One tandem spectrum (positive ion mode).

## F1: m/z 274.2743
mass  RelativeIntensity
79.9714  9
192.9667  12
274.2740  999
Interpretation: Tentative composition C16H36NO2+. A better scan would help confirm this.

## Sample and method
Species: Homo sapiens
MS platform: Thermo Q Exactive Orbitrap
Material: prostate cancer cells
Genotype: THEM6 knockout 2 (CRISPR)
Strain: 22Rv1
Extract: butanol-methanol 1:1
Run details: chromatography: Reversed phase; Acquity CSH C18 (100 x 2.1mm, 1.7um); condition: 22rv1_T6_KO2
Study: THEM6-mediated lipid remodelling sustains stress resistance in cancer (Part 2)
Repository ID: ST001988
